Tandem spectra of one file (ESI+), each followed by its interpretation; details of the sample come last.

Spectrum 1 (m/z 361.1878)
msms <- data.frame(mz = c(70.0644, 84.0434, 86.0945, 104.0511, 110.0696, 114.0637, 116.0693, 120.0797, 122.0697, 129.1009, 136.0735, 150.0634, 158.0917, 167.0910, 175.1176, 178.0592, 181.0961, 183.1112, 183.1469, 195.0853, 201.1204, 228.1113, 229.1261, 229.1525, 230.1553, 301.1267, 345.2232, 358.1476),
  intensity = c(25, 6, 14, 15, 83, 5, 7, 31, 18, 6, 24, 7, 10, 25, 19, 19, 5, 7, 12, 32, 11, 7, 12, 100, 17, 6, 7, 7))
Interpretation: Fragments with one fitting formula: 116.0693 C5H10NO2+, 110.0696 C5H8N3+, 86.0945 C5H12N+, 84.0434 C4H6NO+, 70.0644 C4H8N+. Commonly read as 110.0696 (histidine immonium), 70.0644 (proline immonium), though other structures fit. No confident formula. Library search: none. RT 2.8 min.

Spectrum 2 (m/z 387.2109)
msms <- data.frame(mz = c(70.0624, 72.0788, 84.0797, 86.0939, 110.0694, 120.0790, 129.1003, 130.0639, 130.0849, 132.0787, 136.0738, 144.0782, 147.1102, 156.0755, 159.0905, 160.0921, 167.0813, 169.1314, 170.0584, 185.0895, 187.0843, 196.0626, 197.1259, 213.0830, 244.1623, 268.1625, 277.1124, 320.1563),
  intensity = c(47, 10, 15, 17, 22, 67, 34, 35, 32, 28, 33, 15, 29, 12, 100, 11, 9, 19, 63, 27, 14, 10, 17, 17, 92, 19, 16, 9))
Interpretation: Fragments with one fitting formula: 147.1102 C6H15N2O2+, 130.0639 C9H8N+, 84.0797 C5H10N+. Commonly read as 130.0639 (indole methylene), 84.0797 (lysine or pipecolate immonium), though other structures fit. No confident formula. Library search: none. RT 3.0 min.

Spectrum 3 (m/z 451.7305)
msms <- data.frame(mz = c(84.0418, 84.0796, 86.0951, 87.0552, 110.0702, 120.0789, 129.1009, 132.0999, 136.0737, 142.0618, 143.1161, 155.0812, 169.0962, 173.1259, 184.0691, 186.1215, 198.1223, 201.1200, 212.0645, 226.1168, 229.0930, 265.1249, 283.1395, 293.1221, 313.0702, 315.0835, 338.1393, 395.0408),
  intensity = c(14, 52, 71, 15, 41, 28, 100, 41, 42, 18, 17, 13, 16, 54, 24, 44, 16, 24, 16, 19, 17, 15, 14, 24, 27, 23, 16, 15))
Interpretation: Fragments with one fitting formula: 87.0552 C3H7N2O+, 86.0951 C5H12N+, 84.0796 C5H10N+. Commonly read as 86.0951 (leucine or isoleucine immonium), 84.0796 (lysine or pipecolate immonium), though other structures fit. No confident formula. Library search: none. RT 2.7 min.

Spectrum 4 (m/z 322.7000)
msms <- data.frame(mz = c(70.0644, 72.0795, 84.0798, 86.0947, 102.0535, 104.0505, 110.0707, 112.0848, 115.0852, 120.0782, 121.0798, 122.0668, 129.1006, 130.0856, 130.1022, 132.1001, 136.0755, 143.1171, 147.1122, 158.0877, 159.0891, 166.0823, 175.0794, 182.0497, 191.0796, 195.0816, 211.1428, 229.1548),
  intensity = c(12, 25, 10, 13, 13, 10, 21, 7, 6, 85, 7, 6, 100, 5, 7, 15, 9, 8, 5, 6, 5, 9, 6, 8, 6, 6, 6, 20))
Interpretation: Fragments with one fitting formula: 115.0852 C5H11N2O+, 102.0535 C4H8NO2+, 86.0947 C5H12N+, 84.0798 C5H10N+, 72.0795 C4H10N+, 70.0644 C4H8N+. No confident formula. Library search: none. RT 2.7 min.

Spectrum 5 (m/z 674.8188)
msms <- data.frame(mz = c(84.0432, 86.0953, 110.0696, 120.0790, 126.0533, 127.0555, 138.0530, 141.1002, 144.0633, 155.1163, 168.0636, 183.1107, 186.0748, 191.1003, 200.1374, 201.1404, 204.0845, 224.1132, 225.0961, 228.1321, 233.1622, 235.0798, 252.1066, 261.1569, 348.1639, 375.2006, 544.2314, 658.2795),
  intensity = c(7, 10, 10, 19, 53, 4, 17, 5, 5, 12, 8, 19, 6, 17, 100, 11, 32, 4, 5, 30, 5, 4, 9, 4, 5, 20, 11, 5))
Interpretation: Fragments with one fitting formula: 110.0696 C5H8N3+, 86.0953 C5H12N+, 84.0432 C4H6NO+. No confident formula. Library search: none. RT 3.1 min.

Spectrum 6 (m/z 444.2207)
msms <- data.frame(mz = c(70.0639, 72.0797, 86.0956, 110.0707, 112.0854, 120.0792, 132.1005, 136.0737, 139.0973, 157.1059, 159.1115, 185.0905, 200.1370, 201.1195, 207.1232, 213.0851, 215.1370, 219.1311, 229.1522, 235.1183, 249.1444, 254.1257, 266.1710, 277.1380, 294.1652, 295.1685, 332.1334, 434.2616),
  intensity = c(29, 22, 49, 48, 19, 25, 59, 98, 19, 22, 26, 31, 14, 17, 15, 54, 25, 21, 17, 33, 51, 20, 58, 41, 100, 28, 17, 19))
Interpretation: Fragments with one fitting formula: 112.0854 C5H10N3+, 86.0956 C5H12N+, 72.0797 C4H10N+, 70.0639 C4H8N+. Commonly read as 86.0956 (leucine or isoleucine immonium), 70.0639 (proline immonium), though other structures fit. No confident formula. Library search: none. RT 2.8 min.

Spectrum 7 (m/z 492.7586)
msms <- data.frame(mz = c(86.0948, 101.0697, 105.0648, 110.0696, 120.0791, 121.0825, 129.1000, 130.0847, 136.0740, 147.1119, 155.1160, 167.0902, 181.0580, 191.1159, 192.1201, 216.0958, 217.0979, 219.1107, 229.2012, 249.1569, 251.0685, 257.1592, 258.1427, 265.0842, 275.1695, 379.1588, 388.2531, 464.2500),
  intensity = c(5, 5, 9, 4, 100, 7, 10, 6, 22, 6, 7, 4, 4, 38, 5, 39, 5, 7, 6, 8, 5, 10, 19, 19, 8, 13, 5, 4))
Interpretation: Fragments with one fitting formula: 101.0697 C4H9N2O+. No confident formula. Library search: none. RT 3.0 min.

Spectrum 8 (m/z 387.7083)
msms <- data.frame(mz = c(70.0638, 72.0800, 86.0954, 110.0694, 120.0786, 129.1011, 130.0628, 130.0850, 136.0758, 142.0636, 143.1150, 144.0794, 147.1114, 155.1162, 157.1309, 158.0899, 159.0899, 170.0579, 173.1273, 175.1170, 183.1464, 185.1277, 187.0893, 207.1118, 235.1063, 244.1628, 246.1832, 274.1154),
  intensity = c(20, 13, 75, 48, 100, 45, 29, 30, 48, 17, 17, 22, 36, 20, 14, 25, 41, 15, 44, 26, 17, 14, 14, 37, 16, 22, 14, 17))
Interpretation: Fragments with one fitting formula: 159.0899 C10H11N2+, 144.0794 C10H10N+, 142.0636 C10H8N+, 86.0954 C5H12N+, 72.0800 C4H10N+, 70.0638 C4H8N+. Commonly read as 159.0899 (tryptophan immonium), 86.0954 (leucine or isoleucine immonium), 70.0638 (proline immonium), though other structures fit. No confident formula. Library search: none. RT 3.1 min.

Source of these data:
Species: Mus musculus
MS platform: maXis
This injection: extract: 50% methanol; material: feces; sex: female; method: C18 reverse phase, positive ESI, Bruker maXis Impact; health: unhealthy (Salmonella infected); treatment: Salmonella infection; time: day 15
Title: SEED - Mouse Fecal Samples
MassIVE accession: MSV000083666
